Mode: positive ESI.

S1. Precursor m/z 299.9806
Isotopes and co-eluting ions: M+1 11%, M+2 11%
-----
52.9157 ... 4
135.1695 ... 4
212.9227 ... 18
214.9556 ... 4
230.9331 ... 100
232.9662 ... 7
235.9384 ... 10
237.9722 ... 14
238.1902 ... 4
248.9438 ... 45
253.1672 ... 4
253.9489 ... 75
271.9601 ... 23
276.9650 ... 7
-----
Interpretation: Reads as inorganic or metal-containing ion. Retention time: 15.2 min. Collision energy 35.

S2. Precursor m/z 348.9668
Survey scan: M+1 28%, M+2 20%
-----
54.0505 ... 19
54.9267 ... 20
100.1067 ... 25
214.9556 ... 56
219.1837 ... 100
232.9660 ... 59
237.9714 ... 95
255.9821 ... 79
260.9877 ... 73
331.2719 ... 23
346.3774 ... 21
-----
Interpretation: Reads as inorganic or metal-containing ion. Retention time: 15.2 min. Collision energy 35.

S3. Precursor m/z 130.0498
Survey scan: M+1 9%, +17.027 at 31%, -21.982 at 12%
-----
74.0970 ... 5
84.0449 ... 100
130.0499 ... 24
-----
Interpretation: Composition C5H8NO3+; not identified further. Retention time: 15.2 min. Collision energy 35.
Candidates, with the chance of each: glutamic acid, NC(CCC(=O)O)C(=O)O as [M+H-H2O]+ (30%) | Pyroglutamic acid, O=C1CCC(C(=O)O)N1 as [M+H]+ (6%) | 1-pyrroline-3-hydroxy-5-carboxylic acid, O=C(O)C1CC(O)C=N1 as [M+H]+ (3%) | not listed (61%)
Annotated peaks: 84.0449 C4H6NO+ (CH2O2 lost) | 130.0499 precursor

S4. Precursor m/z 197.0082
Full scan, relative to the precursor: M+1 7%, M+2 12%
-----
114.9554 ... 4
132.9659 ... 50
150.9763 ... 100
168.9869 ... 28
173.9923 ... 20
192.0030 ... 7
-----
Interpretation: Reads as inorganic or metal-containing ion. Retention time: 15.2 min. Collision energy 35.

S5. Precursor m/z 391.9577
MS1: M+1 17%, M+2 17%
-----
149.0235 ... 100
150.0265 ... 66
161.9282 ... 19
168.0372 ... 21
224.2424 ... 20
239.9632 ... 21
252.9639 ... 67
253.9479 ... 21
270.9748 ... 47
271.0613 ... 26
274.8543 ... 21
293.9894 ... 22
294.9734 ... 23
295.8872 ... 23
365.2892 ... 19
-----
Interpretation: Reads as inorganic or metal-containing ion. This scan alone may not settle the call. Retention time: 15.2 min. Collision energy 35.

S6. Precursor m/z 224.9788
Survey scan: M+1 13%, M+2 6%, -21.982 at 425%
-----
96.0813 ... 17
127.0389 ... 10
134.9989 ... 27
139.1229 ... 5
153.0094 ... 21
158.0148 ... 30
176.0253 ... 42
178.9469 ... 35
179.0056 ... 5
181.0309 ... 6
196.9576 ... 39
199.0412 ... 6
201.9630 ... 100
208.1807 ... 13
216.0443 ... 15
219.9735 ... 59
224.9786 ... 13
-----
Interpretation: No confident formula. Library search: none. Retention time: 15.3 min. Collision energy 35.

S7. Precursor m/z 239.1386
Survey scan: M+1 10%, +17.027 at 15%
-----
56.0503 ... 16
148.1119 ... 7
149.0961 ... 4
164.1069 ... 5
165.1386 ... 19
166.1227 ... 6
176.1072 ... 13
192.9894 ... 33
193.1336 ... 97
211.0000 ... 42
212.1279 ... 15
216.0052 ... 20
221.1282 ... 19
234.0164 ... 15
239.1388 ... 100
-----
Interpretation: Ion formula probably C12H19N2O3+. Retention time: 15.3 min. Collision energy 35.
Annotated peaks: 56.0503 C3H6N+ | 148.1119 C10H14N+ (C2H5NO3 lost) | 149.0961 C10H13O+ (C2H6N2O2 lost) | 164.1069 C10H14NO+ (C2H5NO2 lost) | 165.1386 C10H17N2+ (C2H2O3 lost) | 166.1227 C10H16NO+ (C2H3NO2 lost) | 176.1072 C11H14NO+ (CH5NO2 lost) | 193.1336 C11H17N2O+ (CH2O2 lost) | 212.1279 C11H18NO3+ (HCN lost) | 221.1282 C12H17N2O2+ (H2O lost) | 239.1388 precursor

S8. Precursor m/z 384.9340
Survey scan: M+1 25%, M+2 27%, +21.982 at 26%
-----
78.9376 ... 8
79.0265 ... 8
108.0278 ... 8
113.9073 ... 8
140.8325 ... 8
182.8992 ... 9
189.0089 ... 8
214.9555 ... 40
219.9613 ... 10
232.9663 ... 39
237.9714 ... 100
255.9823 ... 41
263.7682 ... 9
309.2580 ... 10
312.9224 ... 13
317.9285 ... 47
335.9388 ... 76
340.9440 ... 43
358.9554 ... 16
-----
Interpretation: Reads as inorganic or metal-containing ion. Retention time: 15.3 min. Collision energy 35.

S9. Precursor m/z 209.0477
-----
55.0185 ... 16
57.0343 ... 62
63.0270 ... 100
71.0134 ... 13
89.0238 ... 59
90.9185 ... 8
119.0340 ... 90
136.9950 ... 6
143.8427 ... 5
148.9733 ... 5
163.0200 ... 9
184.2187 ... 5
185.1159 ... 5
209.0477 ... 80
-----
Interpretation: Ion formula probably C7H13O5S+. Retention time: 15.3 min. Collision energy 35.
Candidates for C7H13O5S [M]+, with the chance of each: C[S+](C)CC(C(=O)O)C(O)C(=O)O (in silico) (9%) | C[S+](C)CC(O)C(O)C(=O)C(=O)O (in silico) (7%) | not listed (84%)
Annotated peaks: 55.0185 C3H3O+ | 57.0343 C3H5O+ | 63.0270 C2H7S+ | 71.0134 C3H3O2+ | 89.0238 C3H5O3+ | 119.0340 C4H7O4+ (C3H6OS lost) | 209.0477 precursor

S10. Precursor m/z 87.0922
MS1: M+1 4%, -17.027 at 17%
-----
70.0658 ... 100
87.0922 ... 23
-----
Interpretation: C4H11N2+; most likely C4H10N2 as [M+H]+. No structure assigned. Retention time: 15.3 min. Collision energy 35.
Candidates for C4H10N2 [M+H]+, with the chance of each: 2-methylprop-1-ene-1,1-diamine, CC(C)=C(N)N (11%) | 1-imino-2-methylpropan-2-amine, CC(C)(N)C=N (4%) | but-3-ene-1,1-diamine, C=CCC(N)N (4%) | 2-(methylideneamino)propan-2-amine, C=NC(C)(C)N (4%) | pyrrolidin-3-amine, NC1CCNC1 (3%) | not listed (74%)
Annotated peaks: 70.0658 C4H8N+ (NH3 lost) | 87.0922 precursor

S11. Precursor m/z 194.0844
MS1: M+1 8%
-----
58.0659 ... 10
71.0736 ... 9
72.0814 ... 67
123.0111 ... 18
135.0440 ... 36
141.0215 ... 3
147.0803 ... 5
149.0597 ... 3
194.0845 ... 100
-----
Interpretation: Ion formula probably C7H16NO3S+. Retention time: 15.3 min. Collision energy 35.
Annotated peaks: 58.0659 C3H8N+ | 72.0814 C4H10N+ | 123.0111 C3H7O3S+ (C4H9N lost) | 194.0845 precursor

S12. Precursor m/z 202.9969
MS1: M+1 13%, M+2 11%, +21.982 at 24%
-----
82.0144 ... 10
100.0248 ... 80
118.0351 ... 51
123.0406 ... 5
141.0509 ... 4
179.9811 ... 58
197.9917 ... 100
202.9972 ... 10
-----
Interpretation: Likely magnesium adduct ion: MgC4H7N2O4S+. Retention time: 15.3 min. Collision energy 35.

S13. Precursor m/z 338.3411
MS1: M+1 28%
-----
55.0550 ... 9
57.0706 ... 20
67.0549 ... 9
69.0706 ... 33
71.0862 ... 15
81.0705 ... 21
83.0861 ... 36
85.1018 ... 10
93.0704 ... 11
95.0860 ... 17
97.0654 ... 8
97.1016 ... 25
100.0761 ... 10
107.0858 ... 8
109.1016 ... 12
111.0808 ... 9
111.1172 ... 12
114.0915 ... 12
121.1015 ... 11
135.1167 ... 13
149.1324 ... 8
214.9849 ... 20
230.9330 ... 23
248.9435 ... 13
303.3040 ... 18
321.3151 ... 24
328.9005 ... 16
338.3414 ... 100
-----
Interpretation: C22H44NO+; most likely C22H43NO as [M+H]+. No structure assigned. Likely class: Fatty Acyls. Retention time: 15.3 min. Collision energy 35.
Annotated peaks: 55.0550 C4H7+ | 57.0706 C4H9+ | 67.0549 C5H7+ | 69.0706 C5H9+ | 71.0862 C5H11+ | 81.0705 C6H9+ | 83.0861 C6H11+ | 85.1018 C6H13+ | 93.0704 C7H9+ | 95.0860 C7H11+ | 97.0654 C6H9O+ | 97.1016 C7H13+ | 100.0761 C5H10NO+ | 107.0858 C8H11+ | 109.1016 C8H13+ | 111.0808 C7H11O+ | 111.1172 C8H15+ | 114.0915 C6H12NO+ | 121.1015 C9H13+ | 135.1167 C10H15+ | 149.1324 C11H17+ | 321.3151 C22H41O+ (NH3 lost) | 338.3414 precursor

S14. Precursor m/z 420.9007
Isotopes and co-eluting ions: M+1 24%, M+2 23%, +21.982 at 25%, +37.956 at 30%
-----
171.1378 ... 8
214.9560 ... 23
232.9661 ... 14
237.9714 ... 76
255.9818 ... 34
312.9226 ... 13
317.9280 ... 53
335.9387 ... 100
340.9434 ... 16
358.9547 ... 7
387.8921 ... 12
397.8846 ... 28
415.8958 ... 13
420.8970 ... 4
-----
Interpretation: Reads as inorganic or metal-containing ion. Retention time: 15.4 min. Collision energy 35.

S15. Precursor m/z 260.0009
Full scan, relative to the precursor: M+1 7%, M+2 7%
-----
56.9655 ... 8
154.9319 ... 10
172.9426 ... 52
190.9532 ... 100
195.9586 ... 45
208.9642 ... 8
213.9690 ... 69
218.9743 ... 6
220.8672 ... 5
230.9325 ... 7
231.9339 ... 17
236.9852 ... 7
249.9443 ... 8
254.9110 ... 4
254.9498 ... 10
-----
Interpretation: Reads as inorganic or metal-containing ion. Retention time: 15.4 min. Collision energy 35.

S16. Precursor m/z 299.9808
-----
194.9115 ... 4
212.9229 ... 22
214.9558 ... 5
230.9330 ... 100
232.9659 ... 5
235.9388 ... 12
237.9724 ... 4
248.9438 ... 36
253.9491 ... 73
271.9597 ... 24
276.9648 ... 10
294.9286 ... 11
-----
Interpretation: Reads as inorganic or metal-containing ion. Retention time: 15.4 min. Collision energy 35.

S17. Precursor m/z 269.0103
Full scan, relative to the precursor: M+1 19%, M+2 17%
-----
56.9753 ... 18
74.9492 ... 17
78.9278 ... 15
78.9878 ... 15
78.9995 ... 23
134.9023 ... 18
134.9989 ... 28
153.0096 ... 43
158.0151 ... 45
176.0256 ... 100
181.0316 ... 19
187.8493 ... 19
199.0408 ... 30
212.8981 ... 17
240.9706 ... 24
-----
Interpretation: Reads as metal adduct ion. Retention time: 15.4 min. Collision energy 35.

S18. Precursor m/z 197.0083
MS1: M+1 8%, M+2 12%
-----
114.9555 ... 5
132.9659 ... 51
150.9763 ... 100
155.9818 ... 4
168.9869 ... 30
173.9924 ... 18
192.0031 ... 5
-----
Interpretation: Reads as inorganic or metal-containing ion. Retention time: 15.4 min. Collision energy 35.

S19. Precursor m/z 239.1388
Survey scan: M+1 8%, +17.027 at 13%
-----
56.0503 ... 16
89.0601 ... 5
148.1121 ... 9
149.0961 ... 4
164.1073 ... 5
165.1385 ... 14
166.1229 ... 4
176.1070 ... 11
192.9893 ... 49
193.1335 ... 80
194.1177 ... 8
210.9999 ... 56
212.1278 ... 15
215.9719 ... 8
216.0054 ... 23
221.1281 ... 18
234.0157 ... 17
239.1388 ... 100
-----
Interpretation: Ion formula probably C12H19N2O3+. Retention time: 15.5 min. Collision energy 35.
Annotated peaks: 56.0503 C3H6N+ | 148.1121 C10H14N+ (C2H5NO3 lost) | 149.0961 C10H13O+ (C2H6N2O2 lost) | 164.1073 C10H14NO+ (C2H5NO2 lost) | 165.1385 C10H17N2+ (C2H2O3 lost) | 166.1229 C10H16NO+ (C2H3NO2 lost) | 176.1070 C11H14NO+ (CH5NO2 lost) | 193.1335 C11H17N2O+ (CH2O2 lost) | 194.1177 C11H16NO2+ (CH3NO lost) | 212.1278 C11H18NO3+ (HCN lost) | 221.1281 C12H17N2O2+ (H2O lost) | 239.1388 precursor

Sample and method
Mass spectrometer: Q Exactive
Preparation in this study: Particulate cells on PVDF filters extracted by mechanical and chemical disruption; ZIC-pHILIC column, polarity switching, Q Exactive HF-X Orbitrap, DDA, 60,000 resolution, m/z 60-900.
Run details: setting: Puget Sound seawater, 8 m depth, summer; latitude and longitude as deposited: 48.15 N, 123.01 W; treatment: 13C7,15N-labelled homarine; material: marine particulate matter on filter; time: 96 hours; method: HILIC positive mode DDA; dose: 90 nM
Dataset: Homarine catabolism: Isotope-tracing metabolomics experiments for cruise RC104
